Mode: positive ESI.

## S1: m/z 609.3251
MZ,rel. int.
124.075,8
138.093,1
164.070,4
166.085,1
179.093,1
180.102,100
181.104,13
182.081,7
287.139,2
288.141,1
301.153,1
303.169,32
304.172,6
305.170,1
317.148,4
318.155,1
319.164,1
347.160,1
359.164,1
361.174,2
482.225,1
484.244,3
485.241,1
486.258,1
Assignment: C33H45N4O7+; most likely C33H44N4O7 as [M+H]+. No structure assigned. Retention time: 139 s.
Structure candidates for C33H44N4O7 [M+H]+, most likely first: CCC1=C(C)C(Cc2[nH]c(Cc3[nH]c(CC4NC(=O)C(C)=C4CCO)c(C)c3CCC(=O)O)c(CCC(=O)O)c2C)NC1=O (30%) | CC=C1C(=O)NC(Cc2[nH]c(Cc3[nH]c(=CC4NC(=O)C(C)C4CC)c(=CO)c3CCC(=O)O)c(CCC(=O)O)c2C)C1C (4%) | CCC1C(=O)NC(Cc2[nH]c(Cc3[nH]c(C=C4NC(=O)C(C)C4CC)c(C)c3CCC(=O)O)c(CCC(=O)O)c2C)C1=CO (4%) | other (62%)
Assigned peaks: 124.075: C7H10NO+ | 180.102: C10H14NO2+ | 182.081: C9H12NO3+ | 303.169: C17H23N2O3+

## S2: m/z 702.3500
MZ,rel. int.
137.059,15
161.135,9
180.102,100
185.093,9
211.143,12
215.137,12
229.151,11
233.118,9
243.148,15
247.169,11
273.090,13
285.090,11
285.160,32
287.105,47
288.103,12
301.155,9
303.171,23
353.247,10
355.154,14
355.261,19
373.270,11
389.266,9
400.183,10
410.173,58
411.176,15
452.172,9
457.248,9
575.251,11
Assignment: Ranked ion formulas (unconfirmed): C41H47F3N3O4+ (score 0.83, explains 96%). The first would be C41H46F3N3O4 as [M+H]+. Under C41H47F3N3O4+: fragments: 575.251 C39H34F3O+, 457.248 C26H34FN2O4+, 400.183 C19H25F3N3O3+, 389.266 C24H37O4+, 355.261 C24H35O2+, 303.171 C14H24FN2O4+, 301.155 C14H22FN2O4+, 288.103 C13H16F2NO4+, 243.148 C15H19N2O+, 233.118 C11H18FO4+, 229.151 C9H20F3N2O+, 211.143 C11H19N2O2+, 185.093 C5H14FN2O4+, 137.059 C8H9O2+. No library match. Retention time: 140 s.

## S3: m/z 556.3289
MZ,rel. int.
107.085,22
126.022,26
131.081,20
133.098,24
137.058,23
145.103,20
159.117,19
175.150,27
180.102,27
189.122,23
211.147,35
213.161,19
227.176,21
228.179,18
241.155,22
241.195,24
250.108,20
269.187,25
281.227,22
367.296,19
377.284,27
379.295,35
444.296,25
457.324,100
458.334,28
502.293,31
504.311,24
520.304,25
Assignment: The ion is C29H50NO7S+. A better scan would help confirm this. Retention time: 142 s.

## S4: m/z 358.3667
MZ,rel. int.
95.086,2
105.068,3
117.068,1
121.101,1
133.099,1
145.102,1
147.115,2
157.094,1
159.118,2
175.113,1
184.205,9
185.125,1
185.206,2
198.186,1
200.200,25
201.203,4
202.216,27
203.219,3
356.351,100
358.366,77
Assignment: C22H48NO2+; most likely C22H48NO2 as [M]+. No structure assigned. Retention time: 142 s.

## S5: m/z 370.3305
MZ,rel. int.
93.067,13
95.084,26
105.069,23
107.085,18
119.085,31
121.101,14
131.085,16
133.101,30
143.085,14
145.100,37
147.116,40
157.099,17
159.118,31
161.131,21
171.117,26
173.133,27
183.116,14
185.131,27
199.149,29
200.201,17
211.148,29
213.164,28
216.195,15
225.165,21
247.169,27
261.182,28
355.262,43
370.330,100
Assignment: Tentative composition C22H44NO3+. A better scan would help confirm this. Retention time: 143 s.

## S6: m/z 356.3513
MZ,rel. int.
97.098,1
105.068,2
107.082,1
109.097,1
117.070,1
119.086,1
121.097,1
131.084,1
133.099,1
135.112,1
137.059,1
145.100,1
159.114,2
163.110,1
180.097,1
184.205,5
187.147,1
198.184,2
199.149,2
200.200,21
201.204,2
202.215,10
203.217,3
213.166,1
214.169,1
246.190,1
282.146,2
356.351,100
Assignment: Tentative composition C22H46NO2+. Retention time: 144 s.
Assigned peaks: 119.086: C9H11+ | 184.205: C12H26N+ | 198.184: C12H24NO+ | 200.200: C12H26NO+ | 202.215: C12H28NO+ | 356.351: C22H46NO2+ precursor

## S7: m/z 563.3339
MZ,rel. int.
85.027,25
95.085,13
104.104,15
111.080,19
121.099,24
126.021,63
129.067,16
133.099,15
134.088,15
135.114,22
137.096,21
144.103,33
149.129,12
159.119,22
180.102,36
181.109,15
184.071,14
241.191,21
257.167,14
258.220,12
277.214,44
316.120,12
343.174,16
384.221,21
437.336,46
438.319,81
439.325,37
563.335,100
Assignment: Tentative composition C27H51N2O8S+. A better scan would help confirm this. Retention time: 146 s.
Structure candidates for C27H50N2O8S [M+H]+, most likely first: C[N+](C)(C)CC(CC(=O)[O-])OC(=O)CCCCCCCC=CCCCCCCCC(=O)NCCS(=O)(=O)O (in silico) (11%) | other (89%)
Assigned peaks: 95.085: C7H11+ | 111.080: C7H11O+ | 126.021: C2H8NO3S+ | 137.096: C9H13O+ | 159.119: C9H19S+ | 181.109: C10H15NO2+• | 184.071: C9H12O4+• | 257.167: C13H25N2OS+ | 258.220: C18H28N+ | 277.214: C18H29O2+ | 316.120: C14H22NO5S+ | 343.174: C17H27O7+ | 437.336: C25H45N2O4+ | 438.319: C25H44NO5+ | 563.335: C27H51N2O8S+ precursor

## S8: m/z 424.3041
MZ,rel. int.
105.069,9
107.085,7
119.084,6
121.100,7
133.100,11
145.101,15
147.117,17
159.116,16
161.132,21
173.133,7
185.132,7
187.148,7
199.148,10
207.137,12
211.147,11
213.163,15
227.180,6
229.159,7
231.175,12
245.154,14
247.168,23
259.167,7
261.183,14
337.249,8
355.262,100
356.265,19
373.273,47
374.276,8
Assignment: Tentative composition C24H42NO5+. Retention time: 158 s.

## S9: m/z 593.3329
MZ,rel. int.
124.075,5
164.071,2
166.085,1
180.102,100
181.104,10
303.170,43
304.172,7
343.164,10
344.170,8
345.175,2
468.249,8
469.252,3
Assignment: Tentatively Urobilinogen, CCC1=C(C)C(Cc2[nH]c(Cc3[nH]c(CC4NC(=O)C(C)=C4CC)c(C)c3CCC(=O)O)c(CCC(=O)O)c2C)NC1=O (C33H44N4O6, [M+H]+). Class: Tetrapyrroles and derivatives. Retention time: 163 s.
Structure candidates for C33H44N4O6 [M+H]+, most likely first: Urobilinogen, CCC1=C(C)C(Cc2[nH]c(Cc3[nH]c(CC4NC(=O)C(C)=C4CC)c(C)c3CCC(=O)O)c(CCC(=O)O)c2C)NC1=O (65%) | CCC1=C(C)C(Cc2[nH]c(Cc3[nH]c(CC4NC(=O)C(CC)=C4C)c(C)c3CCC(=O)O)c(CCC(=O)O)c2C)NC1=O (6%) | other (29%)
Assigned peaks: 124.075: C7H10NO+ | 180.102: C10H14NO2+ | 303.170: C17H23N2O3+ | 343.164: C19H23N2O4+

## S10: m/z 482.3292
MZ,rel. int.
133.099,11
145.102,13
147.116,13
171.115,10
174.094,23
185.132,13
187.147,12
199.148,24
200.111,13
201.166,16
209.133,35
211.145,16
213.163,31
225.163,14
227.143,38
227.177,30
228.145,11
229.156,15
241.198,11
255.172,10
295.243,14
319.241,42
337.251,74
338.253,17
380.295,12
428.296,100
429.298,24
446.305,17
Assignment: Tentatively CSCCNC(=O)CCC(C)C1CCC2C3C(O)CC4CC(O)CCC4(C)C3CC(O)C12C (C27H47NO4S, [M+H]+). Retention time: 165 s.
Structure candidates for C27H47NO4S [M+H]+, most likely first: CSCCNC(=O)CCC(C)C1CCC2C3C(O)CC4CC(O)CCC4(C)C3CC(O)C12C (51%) | CSCCNC(=O)CCC(C)C1CCC2C3C(O)C(O)C4CC(O)CCC4(C)C3CCC12C (9%) | other (40%)
Assigned peaks: 147.116: C11H15+ | 174.094: C8H16NOS+ | 185.132: C14H17+ | 187.147: C14H19+ | 199.148: C15H19+ | 201.166: C12H25S+ | 213.163: C16H21+ | 225.163: C17H21+ | 227.143: C16H19O+ | 241.198: C15H29S+ | 319.241: C24H31+ | 337.251: C24H33O+ | 380.295: C23H42NOS+ | 428.296: C27H42NOS+ | 446.305: C27H44NO2S+

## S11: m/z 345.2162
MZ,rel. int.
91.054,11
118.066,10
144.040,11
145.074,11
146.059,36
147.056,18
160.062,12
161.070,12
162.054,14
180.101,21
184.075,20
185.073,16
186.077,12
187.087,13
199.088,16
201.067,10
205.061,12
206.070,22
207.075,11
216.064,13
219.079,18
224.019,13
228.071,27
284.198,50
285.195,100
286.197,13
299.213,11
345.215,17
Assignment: Tentative composition C20H29N2O3+. A better scan would help confirm this. Retention time: 166 s.

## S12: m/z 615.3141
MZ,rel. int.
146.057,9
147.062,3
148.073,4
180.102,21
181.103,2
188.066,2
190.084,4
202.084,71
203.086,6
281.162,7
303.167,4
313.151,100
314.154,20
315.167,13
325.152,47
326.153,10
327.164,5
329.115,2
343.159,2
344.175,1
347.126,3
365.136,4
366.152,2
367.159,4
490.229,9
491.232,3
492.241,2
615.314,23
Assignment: Tentatively Urobilinogen, CCC1=C(C)C(Cc2[nH]c(Cc3[nH]c(CC4NC(=O)C(C)=C4CC)c(C)c3CCC(=O)O)c(CCC(=O)O)c2C)NC1=O (C33H44N4O6, [M+Na]+). Retention time: 168 s.
Structure candidates for C33H44N4O6 [M+Na]+, most likely first: Urobilinogen, CCC1=C(C)C(Cc2[nH]c(Cc3[nH]c(CC4NC(=O)C(C)=C4CC)c(C)c3CCC(=O)O)c(CCC(=O)O)c2C)NC1=O (56%) | CCC1=C(C)C(Cc2[nH]c(Cc3[nH]c(CC4NC(=O)C(CC)=C4C)c(C)c3CCC(=O)O)c(CCC(=O)O)c2C)NC1=O (16%) | other (28%)
Assigned peaks: 146.057: C7H9NNaO+ | 202.084: C10H13NNaO2+ | 281.162: C18H21N2O+ | 313.151: C16H22N2NaO3+ | 315.167: C16H24N2NaO3+ | 325.152: C19H21N2O3+ | 326.153: C23H20NO+ | 327.164: C14H23N4O5+ | 490.229: C26H33N3NaO5+ | 615.314: C33H44N4NaO6+ precursor

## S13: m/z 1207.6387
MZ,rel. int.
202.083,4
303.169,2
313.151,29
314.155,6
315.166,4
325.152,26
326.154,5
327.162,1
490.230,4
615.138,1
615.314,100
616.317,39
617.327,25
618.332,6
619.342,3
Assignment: The ion is C66H88N8NaO12+. Much of the strong signal is not assigned to this ion. Retention time: 168 s.

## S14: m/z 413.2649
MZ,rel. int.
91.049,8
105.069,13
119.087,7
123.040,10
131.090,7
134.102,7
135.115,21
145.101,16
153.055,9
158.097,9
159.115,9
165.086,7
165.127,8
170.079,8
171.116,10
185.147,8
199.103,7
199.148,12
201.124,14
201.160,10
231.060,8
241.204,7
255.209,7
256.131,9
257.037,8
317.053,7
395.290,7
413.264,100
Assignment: Tentative composition C24H38NaO4+. Retention time: 171 s.

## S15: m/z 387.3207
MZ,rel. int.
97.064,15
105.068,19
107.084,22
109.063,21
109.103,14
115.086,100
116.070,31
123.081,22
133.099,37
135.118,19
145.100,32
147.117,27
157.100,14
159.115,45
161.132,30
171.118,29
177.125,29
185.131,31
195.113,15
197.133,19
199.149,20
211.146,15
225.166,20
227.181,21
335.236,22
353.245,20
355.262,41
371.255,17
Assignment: Tentative composition C21H43N2O4+. Another ion of the same compound would help confirm this. Retention time: 173 s.
Assigned peaks: 97.064: C6H9O+ | 105.068: C8H9+ | 107.084: C8H11+ | 109.063: C7H9O+ | 115.086: C5H11N2O+ | 116.070: C5H10NO2+ | 123.081: C8H11O+ | 145.100: C11H13+ | 147.117: C11H15+ | 157.100: C12H13+ | 159.115: C12H15+ | 161.132: C12H17+ | 185.131: C14H17+ | 211.146: C16H19+

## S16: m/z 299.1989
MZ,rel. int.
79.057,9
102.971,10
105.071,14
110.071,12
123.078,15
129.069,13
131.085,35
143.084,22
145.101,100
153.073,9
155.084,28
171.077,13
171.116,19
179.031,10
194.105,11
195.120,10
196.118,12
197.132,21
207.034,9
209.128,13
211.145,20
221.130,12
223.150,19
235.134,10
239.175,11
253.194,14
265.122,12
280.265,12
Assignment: The ion is C20H27O2+. A better scan would help confirm this. Retention time: 173 s.
Structure candidates for C20H28O3 [M+H-H2O]+, most likely first: CC(C)(O)c1ccc2c(c1)CCC1C(C)(C(=O)O)CCCC21C (17%) | other (83%)
Assigned peaks: 129.069: C10H9+ | 131.085: C10H11+ | 143.084: C11H11+ | 145.101: C11H13+ | 155.084: C12H11+ | 171.116: C13H15+ | 197.132: C15H17+ | 253.194: C19H25+

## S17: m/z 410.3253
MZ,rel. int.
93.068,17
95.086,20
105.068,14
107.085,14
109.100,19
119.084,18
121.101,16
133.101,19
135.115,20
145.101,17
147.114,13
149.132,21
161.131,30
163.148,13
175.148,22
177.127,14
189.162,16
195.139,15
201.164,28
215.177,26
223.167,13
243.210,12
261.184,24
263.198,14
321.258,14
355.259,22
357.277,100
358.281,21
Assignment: The ion is C24H44NO4+. Retention time: 175 s.
Structure candidates for C24H40O4 [M+NH4]+, most likely first: Hyodeoxycholic acid, CC(CCC(=O)O)C1CCC2C3CC(O)C4CC(O)CCC4(C)C3CCC12C (8%) | Deoxycholic acid, CC(CCC(=O)O)C1CCC2C3CCC4CC(O)CCC4(C)C3CC(O)C12C (7%) | Isodeoxycholic acid, CC(CCC(=O)O)C1CCC2C3C(O)CC4CCCCC4(C)C3CC(O)C12C (5%) | other (80%)
Assigned peaks: 95.086: C7H11+ | 105.068: C8H9+ | 107.085: C8H11+ | 109.100: C8H13+ | 119.084: C9H11+ | 121.101: C9H13+ | 133.101: C10H13+ | 145.101: C11H13+ | 149.132: C11H17+ | 161.131: C12H17+ | 163.148: C12H19+ | 175.148: C13H19+ | 177.127: C12H17O+ | 189.162: C14H21+ | 357.277: C24H37O2+

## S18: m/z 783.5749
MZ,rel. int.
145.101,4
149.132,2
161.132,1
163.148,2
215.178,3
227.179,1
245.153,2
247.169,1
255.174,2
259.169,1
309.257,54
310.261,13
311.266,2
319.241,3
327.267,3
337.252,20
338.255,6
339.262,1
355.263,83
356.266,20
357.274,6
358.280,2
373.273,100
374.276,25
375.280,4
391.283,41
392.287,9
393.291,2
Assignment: Tentative composition C48H79O8+. A better scan would help confirm this. Retention time: 178 s.
Assigned peaks: 309.257: C23H33+ | 337.252: C24H33O+ | 355.263: C24H35O2+ | 391.283: C24H39O4+

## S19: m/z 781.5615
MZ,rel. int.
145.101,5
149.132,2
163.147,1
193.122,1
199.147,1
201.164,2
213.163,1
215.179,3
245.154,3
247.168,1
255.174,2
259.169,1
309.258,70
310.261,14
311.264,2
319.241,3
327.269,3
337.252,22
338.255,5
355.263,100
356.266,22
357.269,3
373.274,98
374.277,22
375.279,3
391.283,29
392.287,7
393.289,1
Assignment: The ion is C48H77O8+. Retention time: 179 s.

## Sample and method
Organism: Mus musculus
MS platform: impact
Run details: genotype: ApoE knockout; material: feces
Data set: ApoE-Knockout Mice Hypoxia Antibiotics
Keywords: Fecal, Mouse, Hypoxia
